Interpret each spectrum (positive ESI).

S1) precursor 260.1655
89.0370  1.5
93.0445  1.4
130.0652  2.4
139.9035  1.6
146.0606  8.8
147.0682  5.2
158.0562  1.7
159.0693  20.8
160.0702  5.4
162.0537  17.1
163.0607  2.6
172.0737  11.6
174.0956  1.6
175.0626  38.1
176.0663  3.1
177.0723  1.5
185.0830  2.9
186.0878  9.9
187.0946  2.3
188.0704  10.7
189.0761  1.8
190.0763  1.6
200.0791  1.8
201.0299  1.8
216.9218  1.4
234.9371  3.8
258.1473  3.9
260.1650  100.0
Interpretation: Reads as calcium adduct ion (CaC15H26N+). Estimated probability 0.70. Elutes at 3.3 min.

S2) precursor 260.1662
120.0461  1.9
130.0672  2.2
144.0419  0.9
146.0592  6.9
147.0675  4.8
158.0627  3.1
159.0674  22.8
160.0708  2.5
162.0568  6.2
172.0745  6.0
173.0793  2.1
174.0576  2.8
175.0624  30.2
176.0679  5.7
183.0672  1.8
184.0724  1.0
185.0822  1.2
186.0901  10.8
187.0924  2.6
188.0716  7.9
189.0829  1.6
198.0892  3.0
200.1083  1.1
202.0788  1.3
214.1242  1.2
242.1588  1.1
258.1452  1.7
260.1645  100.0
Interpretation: Reads as calcium adduct ion (CaC15H26N+). Estimated probability 0.70. Elutes at 3.5 min.

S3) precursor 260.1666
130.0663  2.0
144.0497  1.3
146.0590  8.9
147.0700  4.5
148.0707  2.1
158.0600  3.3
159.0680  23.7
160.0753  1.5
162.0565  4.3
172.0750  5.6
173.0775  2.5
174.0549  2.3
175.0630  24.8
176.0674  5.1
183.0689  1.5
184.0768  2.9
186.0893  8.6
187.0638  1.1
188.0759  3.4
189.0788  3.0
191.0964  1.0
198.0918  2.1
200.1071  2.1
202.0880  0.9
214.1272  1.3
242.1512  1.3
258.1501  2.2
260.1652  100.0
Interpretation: Reads as calcium adduct ion (CaC15H26N+). Estimated probability 0.70. Elutes at 3.5 min.

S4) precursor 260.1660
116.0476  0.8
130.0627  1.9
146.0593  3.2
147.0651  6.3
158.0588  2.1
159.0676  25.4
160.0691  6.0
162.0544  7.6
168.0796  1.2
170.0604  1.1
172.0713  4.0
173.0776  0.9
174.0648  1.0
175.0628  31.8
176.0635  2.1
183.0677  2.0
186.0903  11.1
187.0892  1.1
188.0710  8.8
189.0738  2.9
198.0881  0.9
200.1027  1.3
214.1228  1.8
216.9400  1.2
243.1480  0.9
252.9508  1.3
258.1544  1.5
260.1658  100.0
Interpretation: Reads as calcium adduct ion (CaC15H26N+). Estimated probability 0.70. Elutes at 3.5 min.

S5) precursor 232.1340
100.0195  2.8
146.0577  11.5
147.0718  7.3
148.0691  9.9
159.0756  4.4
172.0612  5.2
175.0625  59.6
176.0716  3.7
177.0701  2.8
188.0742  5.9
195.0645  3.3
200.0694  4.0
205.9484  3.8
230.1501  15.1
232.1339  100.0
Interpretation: C14H18NO2+; most likely C14H17NO2 as [M+H]+. No structure assigned. Likely class: Quinolines and derivatives. This scan alone may not settle the call. Estimated probability 0.92. Elutes at 3.6 min.
Assigned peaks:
- m/z 176.0716 C10H10NO2+ (loss of C4H8)
- m/z 232.1339 C14H18NO2+ (precursor)
Candidates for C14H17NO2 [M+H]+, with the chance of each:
- 1-hydroxy-2-pentylquinolin-4-one, CCCCCc1cc(=O)c2ccccc2n1O 0.17
- 3-hydroxy-2-pentyl-1H-quinolin-4-one, CCCCCc1nc2ccccc2c(O)c1O (in silico) 0.08
- none of these 0.75

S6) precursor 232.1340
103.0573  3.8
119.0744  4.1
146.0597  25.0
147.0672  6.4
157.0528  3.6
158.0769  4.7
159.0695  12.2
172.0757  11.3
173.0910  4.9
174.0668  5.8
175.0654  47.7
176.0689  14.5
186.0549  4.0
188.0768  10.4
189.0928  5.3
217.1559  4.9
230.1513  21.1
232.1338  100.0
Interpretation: C14H18NO2+; most likely C14H17NO2 as [M+H]+. No structure assigned. Elutes at 3.6 min.

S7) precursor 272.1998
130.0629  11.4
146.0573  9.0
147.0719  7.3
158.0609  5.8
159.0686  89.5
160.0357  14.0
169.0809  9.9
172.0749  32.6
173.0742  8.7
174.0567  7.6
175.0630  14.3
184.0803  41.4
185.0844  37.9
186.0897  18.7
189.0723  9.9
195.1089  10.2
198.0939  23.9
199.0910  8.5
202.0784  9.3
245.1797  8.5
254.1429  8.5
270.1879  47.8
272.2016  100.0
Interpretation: C18H26NO+; most likely C18H25NO as [M+H]+. No structure assigned. Elutes at 3.6 min.

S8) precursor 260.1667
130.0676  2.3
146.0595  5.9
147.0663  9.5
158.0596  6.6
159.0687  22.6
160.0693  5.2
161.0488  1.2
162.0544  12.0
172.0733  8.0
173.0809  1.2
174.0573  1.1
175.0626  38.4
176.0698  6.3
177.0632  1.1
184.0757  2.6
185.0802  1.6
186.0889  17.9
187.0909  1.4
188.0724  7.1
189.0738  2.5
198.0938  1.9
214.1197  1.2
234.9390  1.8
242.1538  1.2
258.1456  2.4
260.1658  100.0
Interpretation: Reads as calcium adduct ion (CaC15H26N+). Estimated probability 0.70. Elutes at 3.7 min.

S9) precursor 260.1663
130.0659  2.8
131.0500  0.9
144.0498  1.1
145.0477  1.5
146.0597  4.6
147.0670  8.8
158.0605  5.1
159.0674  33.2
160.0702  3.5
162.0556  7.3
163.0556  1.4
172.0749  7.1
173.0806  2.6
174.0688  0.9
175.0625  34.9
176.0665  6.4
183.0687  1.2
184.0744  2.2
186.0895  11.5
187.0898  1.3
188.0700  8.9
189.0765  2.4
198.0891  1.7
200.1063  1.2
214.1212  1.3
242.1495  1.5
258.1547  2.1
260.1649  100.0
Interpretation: Reads as calcium adduct ion (CaC15H26N+). Estimated probability 0.70. Elutes at 3.7 min.

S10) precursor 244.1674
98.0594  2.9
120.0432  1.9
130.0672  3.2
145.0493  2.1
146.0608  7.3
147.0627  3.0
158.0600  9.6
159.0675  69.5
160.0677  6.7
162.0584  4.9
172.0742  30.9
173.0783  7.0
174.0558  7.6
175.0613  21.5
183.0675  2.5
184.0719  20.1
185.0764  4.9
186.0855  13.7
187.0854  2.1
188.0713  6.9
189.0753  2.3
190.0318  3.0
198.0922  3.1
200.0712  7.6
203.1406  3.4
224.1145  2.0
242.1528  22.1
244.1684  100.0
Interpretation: [M+H]+ of C16H21NO, probably HHQ, CCCCCCCc1cc(=O)c2ccccc2[nH]1. Likely class: Quinolines and derivatives. Estimated probability 0.84. Elutes at 3.7 min.
Assigned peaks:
- m/z 98.0594 C5H8NO+ (loss of C11H14)
- m/z 146.0608 C9H8NO+ from *c1cc(=O)c2ccccc2[nH]1
- m/z 158.0600 C10H8NO+ from *Cc1cc(=O)c2ccccc2[nH]1
- m/z 172.0742 C11H10NO+ from *CCc1cc(=O)c2ccccc2[nH]1
- m/z 203.1406 C14H19O+ (loss of C2H3N)
- m/z 244.1684 C16H22NO+ (precursor)
Candidates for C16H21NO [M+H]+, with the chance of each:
- HHQ, CCCCCCCc1cc(=O)c2ccccc2[nH]1 0.84
- none of these 0.16

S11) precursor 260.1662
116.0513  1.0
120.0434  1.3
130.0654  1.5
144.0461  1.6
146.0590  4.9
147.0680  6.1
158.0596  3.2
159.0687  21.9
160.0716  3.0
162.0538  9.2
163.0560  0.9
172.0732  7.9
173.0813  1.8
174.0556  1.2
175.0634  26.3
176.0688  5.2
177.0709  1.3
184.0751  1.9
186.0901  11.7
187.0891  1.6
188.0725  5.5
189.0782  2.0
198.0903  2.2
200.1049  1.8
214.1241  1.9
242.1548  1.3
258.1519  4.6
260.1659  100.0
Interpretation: Reads as calcium adduct ion (CaC15H26N+). Estimated probability 0.70. Elutes at 3.7 min.

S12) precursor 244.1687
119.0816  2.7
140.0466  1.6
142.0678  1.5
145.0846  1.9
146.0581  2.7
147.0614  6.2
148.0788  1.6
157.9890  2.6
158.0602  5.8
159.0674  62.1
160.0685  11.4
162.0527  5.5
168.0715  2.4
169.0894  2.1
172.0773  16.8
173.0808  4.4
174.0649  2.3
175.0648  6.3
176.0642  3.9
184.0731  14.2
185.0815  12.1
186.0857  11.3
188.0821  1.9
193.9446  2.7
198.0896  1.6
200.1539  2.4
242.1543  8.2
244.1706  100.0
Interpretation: [M+H]+ of C16H21NO, probably HHQ, CCCCCCCc1cc(=O)c2ccccc2[nH]1. Likely class: Quinolines and derivatives. Estimated probability 0.84. Elutes at 3.7 min.
Assigned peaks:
- m/z 146.0581 C9H8NO+ from *c1cc(=O)c2ccccc2[nH]1
- m/z 158.0602 C10H8NO+ from *Cc1cc(=O)c2ccccc2[nH]1
- m/z 172.0773 C11H10NO+ from *CCc1cc(=O)c2ccccc2[nH]1
- m/z 244.1706 C16H22NO+ (precursor)
Candidates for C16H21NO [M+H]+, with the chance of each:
- HHQ, CCCCCCCc1cc(=O)c2ccccc2[nH]1 0.84
- none of these 0.16

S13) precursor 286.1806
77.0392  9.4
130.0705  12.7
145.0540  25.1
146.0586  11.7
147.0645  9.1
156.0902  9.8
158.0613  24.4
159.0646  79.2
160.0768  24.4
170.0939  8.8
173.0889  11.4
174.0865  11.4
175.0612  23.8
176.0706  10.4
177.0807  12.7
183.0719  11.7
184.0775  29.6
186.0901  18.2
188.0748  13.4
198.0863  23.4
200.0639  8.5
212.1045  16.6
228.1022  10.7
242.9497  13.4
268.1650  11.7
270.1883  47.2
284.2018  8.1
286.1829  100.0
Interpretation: C18H24NO2+; most likely C18H23NO2 as [M+H]+. No structure assigned. Elutes at 3.8 min.

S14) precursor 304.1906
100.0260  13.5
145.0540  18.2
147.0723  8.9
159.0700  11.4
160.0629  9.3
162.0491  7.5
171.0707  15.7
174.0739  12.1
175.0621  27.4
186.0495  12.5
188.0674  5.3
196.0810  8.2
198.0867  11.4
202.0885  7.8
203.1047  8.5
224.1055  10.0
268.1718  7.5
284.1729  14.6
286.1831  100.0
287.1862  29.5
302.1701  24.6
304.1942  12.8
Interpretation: Ion formula probably C18H26NO3+. Estimated probability 0.61. Elutes at 3.8 min.
Assigned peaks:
- m/z 202.0885 C12H12NO2+ (loss of C6H14O)
- m/z 203.1047 C13H15O2+ (loss of C5H11NO)
- m/z 224.1055 C15H14NO+ (loss of C3H12O2)
- m/z 268.1718 C18H22NO+ (loss of 2 H2O)
- m/z 286.1831 C18H24NO2+ (loss of H2O)
- m/z 304.1942 C18H26NO3+ (precursor)

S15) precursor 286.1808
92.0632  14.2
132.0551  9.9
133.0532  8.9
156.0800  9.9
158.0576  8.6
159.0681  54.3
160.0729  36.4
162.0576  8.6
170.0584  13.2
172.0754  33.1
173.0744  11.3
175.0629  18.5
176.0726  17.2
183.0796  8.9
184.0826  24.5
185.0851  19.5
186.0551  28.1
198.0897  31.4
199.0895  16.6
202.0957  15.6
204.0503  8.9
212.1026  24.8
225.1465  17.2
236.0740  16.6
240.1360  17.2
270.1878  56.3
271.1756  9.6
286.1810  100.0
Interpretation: Ion formula probably C18H24NO2+. Elutes at 3.8 min.

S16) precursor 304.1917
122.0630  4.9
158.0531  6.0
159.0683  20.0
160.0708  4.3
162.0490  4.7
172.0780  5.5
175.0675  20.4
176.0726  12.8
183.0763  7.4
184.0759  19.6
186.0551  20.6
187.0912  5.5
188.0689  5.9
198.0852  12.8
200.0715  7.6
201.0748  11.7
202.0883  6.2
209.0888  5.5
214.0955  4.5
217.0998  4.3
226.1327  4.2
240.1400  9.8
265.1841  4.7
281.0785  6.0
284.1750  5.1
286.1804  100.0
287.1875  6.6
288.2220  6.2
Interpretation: Ion formula probably C18H26NO3+. Estimated probability 0.74. Elutes at 3.8 min.
Assigned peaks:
- m/z 176.0726 C10H10NO2+ (loss of C8H16O)
- m/z 188.0689 C11H10NO2+ (loss of C7H16O)
- m/z 202.0883 C12H12NO2+ (loss of C6H14O)
- m/z 240.1400 C16H18NO+ (loss of C2H8O2)
- m/z 286.1804 C18H24NO2+ (loss of H2O)

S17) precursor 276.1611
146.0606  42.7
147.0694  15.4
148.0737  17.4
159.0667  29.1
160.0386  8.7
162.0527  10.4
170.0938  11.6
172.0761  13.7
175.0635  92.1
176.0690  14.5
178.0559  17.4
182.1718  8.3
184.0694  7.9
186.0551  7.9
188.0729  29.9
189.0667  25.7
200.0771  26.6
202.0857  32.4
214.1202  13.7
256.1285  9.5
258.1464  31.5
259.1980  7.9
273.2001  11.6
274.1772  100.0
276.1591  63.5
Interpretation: Ion formula probably C16H22NO3+. Estimated probability 0.66. Elutes at 3.8 min.
Assigned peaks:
- m/z 146.0606 C9H8NO+ (loss of C7H14O2)
- m/z 160.0386 C9H6NO2+ (loss of C7H16O)
- m/z 172.0761 C11H10NO+ (loss of C5H12O2)
- m/z 202.0857 C12H12NO2+ (loss of C4H10O)
- m/z 214.1202 C14H16NO+ (loss of C2H6O2)
- m/z 258.1464 C16H20NO2+ (loss of H2O)
- m/z 276.1591 C16H22NO3+ (precursor)
Candidates, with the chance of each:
- 2-heptyl-1,3-dihydroxyquinolin-4-one, CCCCCCCc1c(O)c(=O)c2ccccc2n1O as [M+H]+ 0.09
- 3-hydroxy-2-(7-hydroxyheptyl)-1H-quinolin-4-one, OCCCCCCCc1nc2ccccc2c(O)c1O as [M+H]+ (in silico) 0.08
- 1-hydroxy-2-(7-hydroxyheptyl)quinolin-1-ium-4-ol, OCCCCCCCc1cc(O)c2ccccc2[n+]1O as [M+H]+ 0.04
- none of these 0.79

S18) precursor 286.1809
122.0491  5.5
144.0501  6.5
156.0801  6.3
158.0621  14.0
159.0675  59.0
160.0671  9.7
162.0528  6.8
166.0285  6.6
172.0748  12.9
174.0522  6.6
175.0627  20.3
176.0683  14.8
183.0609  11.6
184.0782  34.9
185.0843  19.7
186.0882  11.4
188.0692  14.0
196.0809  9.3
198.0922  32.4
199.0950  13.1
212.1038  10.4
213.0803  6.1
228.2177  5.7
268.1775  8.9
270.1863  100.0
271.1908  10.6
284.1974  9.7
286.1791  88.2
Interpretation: Composition C18H24NO2+; not identified further. Elutes at 3.8 min.

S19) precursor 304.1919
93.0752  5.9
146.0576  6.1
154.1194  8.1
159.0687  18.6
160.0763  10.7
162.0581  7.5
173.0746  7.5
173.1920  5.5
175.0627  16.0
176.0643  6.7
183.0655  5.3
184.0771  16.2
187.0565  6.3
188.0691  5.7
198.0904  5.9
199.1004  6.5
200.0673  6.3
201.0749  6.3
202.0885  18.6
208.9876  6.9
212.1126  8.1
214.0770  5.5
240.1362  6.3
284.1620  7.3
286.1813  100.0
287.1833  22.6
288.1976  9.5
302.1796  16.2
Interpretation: Ion formula probably C18H26NO3+. Estimated probability 0.55. Elutes at 3.8 min.
Assigned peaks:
- m/z 160.0763 C10H10NO+ (loss of C8H16O2)
- m/z 188.0691 C11H10NO2+ (loss of C7H16O)
- m/z 202.0885 C12H12NO2+ (loss of C6H14O)
- m/z 240.1362 C16H18NO+ (loss of C2H8O2)
- m/z 286.1813 C18H24NO2+ (loss of H2O)

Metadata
Species: Pseudomonas aeruginosa
MS platform: microTOF LC
Study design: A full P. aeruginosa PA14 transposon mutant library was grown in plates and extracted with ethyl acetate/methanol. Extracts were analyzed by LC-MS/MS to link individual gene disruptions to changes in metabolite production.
Run details: genotype: transposon insertion mutant from library; strain: PA14; extract: ethyl acetate/methanol
Study: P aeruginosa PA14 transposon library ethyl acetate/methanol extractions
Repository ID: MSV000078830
